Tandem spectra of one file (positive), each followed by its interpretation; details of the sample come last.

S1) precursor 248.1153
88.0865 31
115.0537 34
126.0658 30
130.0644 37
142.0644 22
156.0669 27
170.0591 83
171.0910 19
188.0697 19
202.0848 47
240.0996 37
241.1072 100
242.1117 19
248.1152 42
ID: Reads as metal adduct ion. Eluted at 286 s.

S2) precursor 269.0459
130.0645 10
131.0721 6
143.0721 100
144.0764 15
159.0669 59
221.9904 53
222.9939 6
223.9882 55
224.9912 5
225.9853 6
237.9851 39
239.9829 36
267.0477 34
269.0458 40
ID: Losses from the precursor: C2H7N to 223.9882. Small ions: 130.0645 C9H8N+. Ranked ion formulas (unconfirmed): C15H10ClN2O+ (score 0.13, explains 45%). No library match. Eluted at 288 s.

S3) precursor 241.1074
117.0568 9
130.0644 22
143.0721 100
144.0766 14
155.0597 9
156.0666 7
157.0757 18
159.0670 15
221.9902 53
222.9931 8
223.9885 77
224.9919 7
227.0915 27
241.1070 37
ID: Ion C13H13N4O+, likely [M+H]+ of C13H12N4O; structure open. A better scan would help confirm this. Eluted at 288 s.
Structure candidates for C13H12N4O [M+H]+, most likely first: CN1C(=N)NC(=Cc2c[nH]c3ccccc23)C1=O (0.18); CNc1nc(O)c(C=C2C=Nc3ccccc32)[nH]1 (0.14); 5-isoquinolin-4-yl-2-methyliminoimidazolidin-4-one, CN=C1NC(=O)C(c2cncc3ccccc23)N1 (0.05); CN1C(=N)NC(=O)C1=Cc1c[nH]c2ccccc12 (0.04); not listed (0.59)
Fragment ions: 130.0644 C9H8N+ (loss of C4H5N3O); 143.0721 C10H9N+•; 155.0597 C10H7N2+ (loss of C3H6N2O); 157.0757 C10H9N2+ (loss of C3H4N2O); 159.0670 C8H7N4+ (loss of C5H6O); 227.0915 C12H11N4O+ (loss of CH2); 241.1070 precursor

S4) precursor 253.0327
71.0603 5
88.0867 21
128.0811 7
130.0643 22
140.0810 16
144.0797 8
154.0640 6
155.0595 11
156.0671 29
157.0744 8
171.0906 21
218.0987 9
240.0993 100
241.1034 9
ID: Ion C11H14BrN2+, likely [M+H]+ of C11H13BrN2; structure open. Much of the strong signal is not assigned to this ion. Eluted at 288 s.

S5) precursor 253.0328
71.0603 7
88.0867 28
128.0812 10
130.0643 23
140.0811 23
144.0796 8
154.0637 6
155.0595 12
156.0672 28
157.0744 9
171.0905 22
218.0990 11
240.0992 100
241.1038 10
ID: Ion C11H14BrN2+, likely [M+H]+ of C11H13BrN2; structure open. Much of the strong signal is not assigned to this ion. Eluted at 290 s.

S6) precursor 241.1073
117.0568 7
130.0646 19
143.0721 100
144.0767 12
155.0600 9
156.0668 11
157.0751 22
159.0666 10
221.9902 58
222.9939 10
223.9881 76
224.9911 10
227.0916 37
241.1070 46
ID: Ion C13H13N4O+, likely [M+H]+ of C13H12N4O; structure open. A better scan would help confirm this. Eluted at 291 s.
Structure candidates for C13H12N4O [M+H]+, most likely first: CN1C(=N)NC(=Cc2c[nH]c3ccccc23)C1=O (0.21); CNc1nc(O)c(C=C2C=Nc3ccccc32)[nH]1 (0.16); 5-isoquinolin-4-yl-2-methyliminoimidazolidin-4-one, CN=C1NC(=O)C(c2cncc3ccccc23)N1 (0.06); CN1C(=N)NC(=O)C1=Cc1c[nH]c2ccccc12 (0.04); not listed (0.53)
Fragment ions: 130.0646 C9H8N+ (loss of C4H5N3O); 143.0721 C10H9N+•; 155.0600 C10H7N2+ (loss of C3H6N2O); 157.0751 C10H9N2+ (loss of C3H4N2O); 159.0666 C8H7N4+ (loss of C5H6O); 227.0916 C12H11N4O+ (loss of CH2); 241.1070 precursor

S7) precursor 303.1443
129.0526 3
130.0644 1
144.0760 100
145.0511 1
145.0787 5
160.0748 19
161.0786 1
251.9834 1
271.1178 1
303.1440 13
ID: Small ions: 144.0760 C5H10N3O2+. Ranked ion formulas (unconfirmed): C15H19N4O3+ (score 0.46, explains 86%). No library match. Eluted at 293 s.

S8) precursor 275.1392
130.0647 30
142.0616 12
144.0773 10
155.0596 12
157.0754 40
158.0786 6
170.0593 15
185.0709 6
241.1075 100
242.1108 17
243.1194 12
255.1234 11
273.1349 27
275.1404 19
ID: Best ion formula, uncertain: C15H19N2O3+. Eluted at 294 s.

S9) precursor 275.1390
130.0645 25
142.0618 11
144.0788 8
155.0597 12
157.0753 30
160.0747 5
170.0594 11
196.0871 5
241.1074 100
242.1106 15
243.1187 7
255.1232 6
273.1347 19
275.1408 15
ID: Best ion formula, uncertain: C15H19N2O3+. Eluted at 295 s.

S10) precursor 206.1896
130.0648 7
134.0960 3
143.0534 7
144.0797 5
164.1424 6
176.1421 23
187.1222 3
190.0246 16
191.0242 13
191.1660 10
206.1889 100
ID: Ion C14H24N+, likely [M+H]+ of C14H23N; structure open. Eluted at 295 s.

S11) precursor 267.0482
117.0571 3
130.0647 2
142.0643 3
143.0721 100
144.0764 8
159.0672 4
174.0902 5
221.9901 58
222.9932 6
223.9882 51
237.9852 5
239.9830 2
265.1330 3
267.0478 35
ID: Tentatively 5-Bromo-DMT, CN(C)CCc1c[nH]c2ccc(Br)cc12 or a related isomer (C12H15BrN2, [M+H]+). Likely class: Indoles and derivatives. Eluted at 296 s.
Structure candidates for C12H15BrN2 [M+H]+, most likely first: 5-Bromo-DMT, CN(C)CCc1c[nH]c2ccc(Br)cc12 (0.24); 2-(6-bromo-1H-indol-3-yl)-N,N-dimethylethanamine, CN(C)CCc1c[nH]c2cc(Br)ccc12 (0.07); 2-(4-bromo-1H-indol-3-yl)-N,N-dimethylethanamine, CN(C)CCc1c[nH]c2cccc(Br)c12 (0.03); not listed (0.66)
Fragment ions: 143.0721 C10H9N+•; 221.9901 C10H9BrN+ (loss of C2H7N); 267.0478 precursor

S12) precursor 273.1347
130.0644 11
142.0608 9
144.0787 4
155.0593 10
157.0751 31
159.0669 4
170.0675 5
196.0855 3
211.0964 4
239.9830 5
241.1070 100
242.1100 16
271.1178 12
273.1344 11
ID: Ranked ion formulas (unconfirmed): C14H17N4O2+ (score 0.63, explains 76%). The first would be C14H16N4O2 as [M+H]+. If C14H17N4O2+: fragments: 241.1070 C13H13N4O+, 159.0669 C8H7N4+, 157.0751 C10H9N2+, 155.0593 C10H7N2+, 142.0608 C5H8N3O2+, 130.0644 C9H8N+. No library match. Eluted at 296 s.

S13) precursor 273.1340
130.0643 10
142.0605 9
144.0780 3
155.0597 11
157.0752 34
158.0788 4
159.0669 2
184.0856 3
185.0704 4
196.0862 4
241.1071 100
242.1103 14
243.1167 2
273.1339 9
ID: Losses from the precursor: CH4O to 241.1071. Ranked ion formulas (unconfirmed): C14H17N4O2+ (score 0.66, explains 83%). The first would be C14H16N4O2 as [M+H]+. If C14H17N4O2+: fragment formulas: 241.1071 C13H13N4O+, 157.0752 C10H9N2+, 155.0597 C10H7N2+, 142.0605 C5H8N3O2+, 130.0643 C9H8N+. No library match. Eluted at 300 s.

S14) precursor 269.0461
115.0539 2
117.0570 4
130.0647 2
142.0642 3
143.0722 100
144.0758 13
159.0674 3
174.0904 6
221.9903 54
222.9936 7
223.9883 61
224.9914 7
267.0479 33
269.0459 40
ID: Best ion formula, uncertain: C12H16BrN2+. What was isolated is the M+2 isotope of that ion. Eluted at 301 s.

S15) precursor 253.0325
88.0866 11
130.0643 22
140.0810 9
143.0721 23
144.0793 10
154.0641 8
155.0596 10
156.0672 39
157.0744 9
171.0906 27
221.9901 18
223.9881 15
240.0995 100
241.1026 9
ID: Ion C11H14BrN2+, likely [M+H]+ of C11H13BrN2; structure open. Much of the strong signal is not assigned to this ion. Eluted at 301 s.

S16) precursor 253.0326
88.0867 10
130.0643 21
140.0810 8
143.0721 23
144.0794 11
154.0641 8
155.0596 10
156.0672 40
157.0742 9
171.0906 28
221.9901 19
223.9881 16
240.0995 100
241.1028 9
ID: Ion C11H14BrN2+, likely [M+H]+ of C11H13BrN2; structure open. Much of the strong signal is not assigned to this ion. Eluted at 303 s.

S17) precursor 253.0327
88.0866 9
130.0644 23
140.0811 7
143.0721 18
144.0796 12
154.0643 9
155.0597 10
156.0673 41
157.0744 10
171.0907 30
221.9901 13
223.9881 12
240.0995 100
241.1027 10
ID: Ion C11H14BrN2+, likely [M+H]+ of C11H13BrN2; structure open. Much of the strong signal is not assigned to this ion. Eluted at 304 s.

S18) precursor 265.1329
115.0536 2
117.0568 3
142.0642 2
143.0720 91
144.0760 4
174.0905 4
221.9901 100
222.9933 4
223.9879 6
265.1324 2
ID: Best ion formula, uncertain: C17H17N2O+. A better scan would help confirm this. Much of the strong signal is not assigned to this ion. Eluted at 307 s.

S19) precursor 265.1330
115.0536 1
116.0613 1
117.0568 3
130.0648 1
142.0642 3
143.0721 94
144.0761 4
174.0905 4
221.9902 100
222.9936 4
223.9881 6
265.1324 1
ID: Best ion formula, uncertain: C17H17N2O+. A better scan would help confirm this. Much of the strong signal is not assigned to this ion. Eluted at 309 s.

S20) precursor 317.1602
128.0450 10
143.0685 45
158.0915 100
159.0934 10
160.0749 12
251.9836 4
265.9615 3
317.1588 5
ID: Ranked ion formulas (unconfirmed): C16H21N4O3+ (score 0.41, explains 77%). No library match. Eluted at 312 s.

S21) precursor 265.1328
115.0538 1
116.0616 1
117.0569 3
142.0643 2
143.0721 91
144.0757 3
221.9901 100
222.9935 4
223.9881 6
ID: Best ion formula, uncertain: C17H17N2O+. A better scan would help confirm this. Much of the strong signal is not assigned to this ion. Eluted at 312 s.

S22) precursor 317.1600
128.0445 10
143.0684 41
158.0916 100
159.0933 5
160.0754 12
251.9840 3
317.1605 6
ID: Ranked ion formulas (unconfirmed): C16H21N4O3+ (score 0.35, explains 85%). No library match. Eluted at 313 s.

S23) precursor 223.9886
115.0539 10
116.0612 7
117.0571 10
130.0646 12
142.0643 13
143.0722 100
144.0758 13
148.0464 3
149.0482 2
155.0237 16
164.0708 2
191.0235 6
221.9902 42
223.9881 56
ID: No confident formula. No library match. Eluted at 322 s.

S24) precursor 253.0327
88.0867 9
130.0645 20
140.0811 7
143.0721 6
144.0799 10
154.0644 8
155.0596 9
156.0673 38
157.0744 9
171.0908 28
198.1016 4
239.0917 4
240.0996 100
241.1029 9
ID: Ion C11H14BrN2+, likely [M+H]+ of C11H13BrN2; structure open. Much of the strong signal is not assigned to this ion. Eluted at 322 s.

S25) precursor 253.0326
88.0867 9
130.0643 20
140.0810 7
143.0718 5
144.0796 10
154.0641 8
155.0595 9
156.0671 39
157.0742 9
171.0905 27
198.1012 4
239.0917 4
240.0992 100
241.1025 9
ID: Ion C11H14BrN2+, likely [M+H]+ of C11H13BrN2; structure open. Much of the strong signal is not assigned to this ion. Eluted at 324 s.

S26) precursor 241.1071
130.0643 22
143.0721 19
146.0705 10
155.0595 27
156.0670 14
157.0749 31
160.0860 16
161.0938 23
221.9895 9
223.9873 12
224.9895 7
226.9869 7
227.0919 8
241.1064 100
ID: Best ion formula, uncertain: C13H13N4O+. Eluted at 324 s.
Fragment ions: 130.0643 C9H8N+ (loss of C4H5N3O); 143.0721 C10H9N+•; 146.0705 C8H8N3+ (loss of C5H5NO); 155.0595 C10H7N2+ (loss of C3H6N2O); 156.0670 C10H8N2+•; 157.0749 C10H9N2+ (loss of C3H4N2O); 160.0860 C9H10N3+ (loss of C4H3NO); 161.0938 C9H11N3+•; 227.0919 C12H11N4O+ (loss of CH2); 241.1064 precursor

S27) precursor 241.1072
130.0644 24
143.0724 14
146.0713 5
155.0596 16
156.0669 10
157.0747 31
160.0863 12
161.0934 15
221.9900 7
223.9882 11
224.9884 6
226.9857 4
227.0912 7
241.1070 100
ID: Best ion formula, uncertain: C13H13N4O+. Eluted at 326 s.
Fragment ions: 130.0644 C9H8N+ (loss of C4H5N3O); 143.0724 C10H9N+•; 146.0713 C8H8N3+ (loss of C5H5NO); 155.0596 C10H7N2+ (loss of C3H6N2O); 156.0669 C10H8N2+•; 157.0747 C10H9N2+ (loss of C3H4N2O); 160.0863 C9H10N3+ (loss of C4H3NO); 161.0934 C9H11N3+•; 227.0912 C12H11N4O+ (loss of CH2); 241.1070 precursor

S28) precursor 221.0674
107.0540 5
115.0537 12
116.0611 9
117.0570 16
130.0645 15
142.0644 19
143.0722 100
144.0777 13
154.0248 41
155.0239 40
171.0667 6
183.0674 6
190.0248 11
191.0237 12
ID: Losses from the precursor: CH5N to 190.0248. Small ions: 115.0537 C9H7+. No confident formula. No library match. Eluted at 329 s.

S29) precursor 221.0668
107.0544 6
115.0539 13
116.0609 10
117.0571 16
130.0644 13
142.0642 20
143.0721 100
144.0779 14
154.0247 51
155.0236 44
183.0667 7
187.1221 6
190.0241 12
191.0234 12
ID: Losses from the precursor: CH5N to 190.0241. Small ions: 115.0539 C9H7+. No confident formula. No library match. Eluted at 331 s.

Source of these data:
Organism or sample type: Smenospongia (sponge)
Extract: dichloromethane-methanol (1:1)
Method: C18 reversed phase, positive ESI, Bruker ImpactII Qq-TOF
Material: frozen sponge tissue
Setting: Florida Keys
Dataset: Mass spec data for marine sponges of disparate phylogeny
Tags: Marine sponge, Natural products
Accession: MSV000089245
